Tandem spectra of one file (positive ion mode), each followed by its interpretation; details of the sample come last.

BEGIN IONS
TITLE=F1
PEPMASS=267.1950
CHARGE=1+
267.1948 100 precursor
220.9054 46
249.1847 41 C16H25O2+ loss of H2O
95.0857 22 C7H11+
90.9770 22
202.8954 19
98.9844 18
246.7408 18
109.1012 16 C8H13+
81.0703 15 C6H9+
244.9029 14
133.1012 13 C10H13+
238.9167 13
221.1901 11 C15H25O+ loss of CH2O2
226.8967 11
239.1999 10 C15H27O2+ loss of CO
147.1169 10 C11H15+
113.0962 10 C7H13O+
100.0759 10
243.9218 10
151.1117 10 C10H15O+
121.1012 10 C9H13+
109.0649 9 C7H9O+
235.1680 9
99.0807 9 C6H11O+
149.1327 8 C11H17+
137.0956 8 C9H13O+
231.1734 8
END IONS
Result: Composition C16H27O3+; not identified further. Estimated probability 0.94. Elutes at 5.8 min. CE 25.

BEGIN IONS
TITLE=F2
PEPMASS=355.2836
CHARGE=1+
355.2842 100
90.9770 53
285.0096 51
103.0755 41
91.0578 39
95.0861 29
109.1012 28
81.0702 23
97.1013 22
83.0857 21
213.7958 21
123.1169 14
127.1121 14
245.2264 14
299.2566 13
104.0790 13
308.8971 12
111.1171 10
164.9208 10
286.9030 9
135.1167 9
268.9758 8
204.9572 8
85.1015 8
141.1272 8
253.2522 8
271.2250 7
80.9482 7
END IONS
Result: Best ion formula, uncertain: C21H39O4+. This spectrum alone may not be enough to confirm it. Elutes at 5.8 min. CE 25.

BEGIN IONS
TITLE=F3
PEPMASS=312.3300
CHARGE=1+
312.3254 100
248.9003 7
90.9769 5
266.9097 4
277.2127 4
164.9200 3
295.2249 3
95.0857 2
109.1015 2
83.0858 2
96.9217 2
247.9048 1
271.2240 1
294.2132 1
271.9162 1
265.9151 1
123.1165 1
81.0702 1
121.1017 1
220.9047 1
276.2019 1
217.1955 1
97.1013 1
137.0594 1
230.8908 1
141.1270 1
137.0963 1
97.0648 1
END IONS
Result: Low-mass fragments fit 109.1015 C8H13+, 97.1013 C7H13+, 97.0648 C6H9O+, 95.0857 C7H11+, 83.0858 C6H11+, 81.0702 C6H9+. Elutes at 5.9 min. CE 25.

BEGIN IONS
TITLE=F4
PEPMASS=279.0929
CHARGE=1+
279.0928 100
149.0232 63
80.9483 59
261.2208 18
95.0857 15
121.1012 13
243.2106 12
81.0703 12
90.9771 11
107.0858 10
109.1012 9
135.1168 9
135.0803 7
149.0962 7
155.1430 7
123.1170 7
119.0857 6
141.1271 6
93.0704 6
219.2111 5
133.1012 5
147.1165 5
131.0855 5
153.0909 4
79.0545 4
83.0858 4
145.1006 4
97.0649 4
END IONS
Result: Low-mass fragments fit 79.0545 C6H7+. The spectrum may be mixed. Elutes at 5.9 min. CE 25.

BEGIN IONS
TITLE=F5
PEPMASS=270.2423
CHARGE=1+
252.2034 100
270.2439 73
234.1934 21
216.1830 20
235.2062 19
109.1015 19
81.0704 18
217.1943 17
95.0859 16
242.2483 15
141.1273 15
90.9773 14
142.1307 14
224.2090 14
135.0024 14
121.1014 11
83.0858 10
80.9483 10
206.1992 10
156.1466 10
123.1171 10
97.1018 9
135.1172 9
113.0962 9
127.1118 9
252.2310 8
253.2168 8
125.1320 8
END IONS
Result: Best ion formula, uncertain: C16H32NO2+. The spectrum may be mixed. Elutes at 5.9 min. CE 25.

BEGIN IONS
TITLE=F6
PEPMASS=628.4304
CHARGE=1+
569.3570 100 C29H55NaO7P+ loss of C3H9N
104.1072 84 C5H14NO+
628.4318 34 precursor
288.9211 11
146.9812 10 C2H5NaO4P+
411.3451 10 C23H48NaO4+
86.0968 8 C5H12N+
439.3760 7 C25H52NaO4+
423.3818 5 C25H52NaO3+
89.0600 4
593.5107 3
177.1116 3
133.0855 3
424.8348 3
495.4332 3
90.9771 2
99.0806 2
278.8353 2
220.9322 2
408.6739 2
END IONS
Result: Likely the lipid LPC 24:1 (C32H64NO7P, [M+Na]+). Estimated probability 0.86. Elutes at 5.9 min. CE 25.

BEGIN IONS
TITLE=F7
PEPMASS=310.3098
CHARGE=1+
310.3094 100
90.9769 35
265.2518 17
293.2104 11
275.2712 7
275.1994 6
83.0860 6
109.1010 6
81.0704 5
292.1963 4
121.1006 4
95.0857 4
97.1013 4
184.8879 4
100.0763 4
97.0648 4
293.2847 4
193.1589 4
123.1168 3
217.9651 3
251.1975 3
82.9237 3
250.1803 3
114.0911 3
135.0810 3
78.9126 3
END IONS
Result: Best ion formula, uncertain: C20H40NO+. This spectrum alone may not be enough to confirm it. Elutes at 5.9 min. CE 25.

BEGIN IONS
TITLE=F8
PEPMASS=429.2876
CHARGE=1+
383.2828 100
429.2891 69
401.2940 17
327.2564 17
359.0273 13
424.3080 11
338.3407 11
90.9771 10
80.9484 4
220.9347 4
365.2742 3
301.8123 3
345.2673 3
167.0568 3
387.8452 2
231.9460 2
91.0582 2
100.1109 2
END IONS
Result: Precursor loses CO to 401.2940, CH2O2 to 383.2828. Elutes at 5.9 min. CE 25.

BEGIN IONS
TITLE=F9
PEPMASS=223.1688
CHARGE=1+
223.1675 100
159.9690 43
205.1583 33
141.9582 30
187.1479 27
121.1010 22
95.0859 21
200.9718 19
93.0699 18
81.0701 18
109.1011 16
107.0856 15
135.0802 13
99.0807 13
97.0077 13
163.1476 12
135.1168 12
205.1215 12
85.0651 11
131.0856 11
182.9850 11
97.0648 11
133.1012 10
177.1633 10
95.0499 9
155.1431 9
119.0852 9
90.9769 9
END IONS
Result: Precursor loses H2O to 205.1583, 2 H2O to 187.1479, CH2O2 to 177.1633, C2H4O2 to 163.1476. Low-mass fragments fit 155.1431 C10H19O+, 135.1168 C10H15+, 135.0802 C9H11O+, 133.1012 C10H13+, 121.1010 C9H13+, 119.0852 C9H11+, 109.1011 C8H13+, 107.0856 C8H11+, 99.0807 C6H11O+, 97.0648 C6H9O+, 95.0859 C7H11+, 93.0699 C7H9+, 85.0651 C5H9O+, 81.0701 C6H9+. Elutes at 6.0 min. CE 25.

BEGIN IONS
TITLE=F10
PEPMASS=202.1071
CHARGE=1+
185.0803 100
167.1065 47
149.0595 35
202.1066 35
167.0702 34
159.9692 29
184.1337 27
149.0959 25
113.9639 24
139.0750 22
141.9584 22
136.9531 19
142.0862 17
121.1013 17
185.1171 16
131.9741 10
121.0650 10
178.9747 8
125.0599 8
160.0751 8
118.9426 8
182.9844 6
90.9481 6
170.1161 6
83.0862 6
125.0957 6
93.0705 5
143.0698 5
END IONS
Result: Composition C9H16NO4+; not identified further. Elutes at 6.0 min. CE 25.

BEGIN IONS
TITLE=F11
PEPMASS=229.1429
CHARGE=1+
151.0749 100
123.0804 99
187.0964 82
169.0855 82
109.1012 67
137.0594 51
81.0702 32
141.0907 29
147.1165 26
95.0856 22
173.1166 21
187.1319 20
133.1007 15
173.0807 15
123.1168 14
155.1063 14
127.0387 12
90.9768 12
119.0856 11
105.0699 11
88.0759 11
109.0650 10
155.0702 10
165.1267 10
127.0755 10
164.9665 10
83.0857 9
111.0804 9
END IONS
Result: Precursor loses C2H2O to 187.1319, C3H6 to 187.0964, C4H8 to 173.0807, CH2O2 + H2O to 165.1267. Low-mass fragments fit 155.0702 C8H11O3+, 141.0907 C8H13O2+, 127.0755 C7H11O2+, 127.0387 C6H7O3+, 123.1168 C9H15+, 123.0804 C8H11O+, 111.0804 C7H11O+, 109.1012 C8H13+, 109.0650 C7H9O+, 95.0856 C7H11+, 83.0857 C6H11+, 81.0702 C6H9+. Elutes at 6.1 min. CE 25.

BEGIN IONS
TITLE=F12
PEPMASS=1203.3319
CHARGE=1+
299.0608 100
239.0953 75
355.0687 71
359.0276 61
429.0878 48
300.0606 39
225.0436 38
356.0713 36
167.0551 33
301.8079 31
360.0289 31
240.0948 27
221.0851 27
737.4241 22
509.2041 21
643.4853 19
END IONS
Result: Reads as siloxane background ion. Estimated probability 0.95. Elutes at 6.1 min. CE 25.

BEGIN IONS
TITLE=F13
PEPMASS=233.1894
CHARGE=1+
233.1894 100 precursor
164.9185 30
121.1011 23 C9H13+
215.1794 23 C16H23+ loss of H2O
135.1167 19 C10H15+ loss of C6H10O
96.9222 17
100.0757 9
95.0855 9 C7H11+
149.1317 9 C11H17+ loss of C5H8O
133.1011 8 C10H13+
93.0700 8 C7H9+
81.0701 7 C6H9+
173.1322 7 C13H17+ loss of C3H8O
107.0855 7 C8H11+
159.1165 6 C12H15+ loss of C4H10O
159.0645 6
147.1161 6 C11H15+ loss of C5H10O
149.0954 5 C10H13O+ loss of C6H12
131.0852 5 C10H11+
217.1069 5
173.0802 5
91.0544 5 C7H7+
145.1009 5 C11H13+ loss of C5H12O
151.1480 4 C11H19+ loss of C5H6O
163.1473 4 C12H19+ loss of C4H6O
215.1432 4
83.0856 4 C6H11+
123.0802 4 C8H11O+
END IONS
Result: Composition C16H25O+; not identified further. Estimated probability 1.00. Elutes at 6.1 min. CE 25.

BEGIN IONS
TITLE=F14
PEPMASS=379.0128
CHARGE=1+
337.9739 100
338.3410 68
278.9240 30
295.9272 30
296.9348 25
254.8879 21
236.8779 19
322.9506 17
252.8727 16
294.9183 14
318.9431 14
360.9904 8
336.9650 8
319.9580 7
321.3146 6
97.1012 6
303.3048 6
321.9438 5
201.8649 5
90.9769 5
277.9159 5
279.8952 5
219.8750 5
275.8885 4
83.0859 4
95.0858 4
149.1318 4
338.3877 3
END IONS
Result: Reads as inorganic or metal-containing ion. Estimated probability 0.80. Elutes at 6.2 min. CE 25.

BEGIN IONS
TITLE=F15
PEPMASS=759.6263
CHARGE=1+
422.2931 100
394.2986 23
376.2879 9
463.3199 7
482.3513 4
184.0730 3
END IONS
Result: Candidate ion formulas, none certain: C43H87N2O6S+ (score 0.08, explains 100%). Elutes at 6.2 min. CE 25.

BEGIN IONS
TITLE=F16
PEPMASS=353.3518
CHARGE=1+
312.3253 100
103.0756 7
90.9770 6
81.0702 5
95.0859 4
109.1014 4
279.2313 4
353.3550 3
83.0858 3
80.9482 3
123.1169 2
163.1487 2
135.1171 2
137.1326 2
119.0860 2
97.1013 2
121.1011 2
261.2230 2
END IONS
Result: Best ion formula, uncertain: C22H45N2O+. Elutes at 6.2 min. CE 25.

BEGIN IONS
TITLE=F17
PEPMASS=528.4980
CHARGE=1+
528.4977 100 precursor
272.2578 24 C16H34NO2+
283.2624 18
466.4608 3 C30H60NO2+ loss of C2H6O2
255.2321 3 C16H31O2+
444.3239 2
300.2890 2 C18H38NO2+
324.8923 1
392.8773 1
208.9550 1
200.2007 1 C12H26NO+
482.2766 1
290.2677 1
214.0246 1
90.9765 1
392.8158 1
214.0035 1
228.2324 1
190.8499 1
460.8074 1
410.8277 1
END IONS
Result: Best ion formula, uncertain: C32H66NO4+. Estimated probability 0.53. Elutes at 6.2 min. CE 25.
Chance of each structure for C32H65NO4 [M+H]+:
0.10 CCCCCCCCCCCCCCCC(=O)OCCN(CCCCCCCCCC)CCOCCO (in silico)
0.90 other

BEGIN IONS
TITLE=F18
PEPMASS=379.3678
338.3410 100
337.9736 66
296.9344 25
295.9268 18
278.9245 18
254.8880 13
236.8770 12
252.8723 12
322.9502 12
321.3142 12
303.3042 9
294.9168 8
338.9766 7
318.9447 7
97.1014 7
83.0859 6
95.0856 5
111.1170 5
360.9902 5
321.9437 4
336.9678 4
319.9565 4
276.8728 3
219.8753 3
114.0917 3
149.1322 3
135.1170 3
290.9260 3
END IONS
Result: Best ion formula, uncertain: C24H47N2O+. This ion alone may not settle the call. Some main peaks are unassigned, so the spectrum may be mixed. The spectrum may be mixed. Elutes at 6.2 min. CE 25.

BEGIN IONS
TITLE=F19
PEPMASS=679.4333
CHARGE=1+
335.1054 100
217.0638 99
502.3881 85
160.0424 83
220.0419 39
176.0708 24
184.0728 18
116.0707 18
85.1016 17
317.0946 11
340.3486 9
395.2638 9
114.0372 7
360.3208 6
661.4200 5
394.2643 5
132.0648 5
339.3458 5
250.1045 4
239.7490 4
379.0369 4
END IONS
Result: Low-mass fragments fit 116.0707 C5H10NO2+, 85.1016 C6H13+. Elutes at 6.3 min. CE 25.

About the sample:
Species: Homo sapiens
Mass spectrometer: ABI Sciex 6600 TripleTOF
Material: Cultured cells
Strain: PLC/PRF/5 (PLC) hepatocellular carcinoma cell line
Genotype: circLARP2 knockout
This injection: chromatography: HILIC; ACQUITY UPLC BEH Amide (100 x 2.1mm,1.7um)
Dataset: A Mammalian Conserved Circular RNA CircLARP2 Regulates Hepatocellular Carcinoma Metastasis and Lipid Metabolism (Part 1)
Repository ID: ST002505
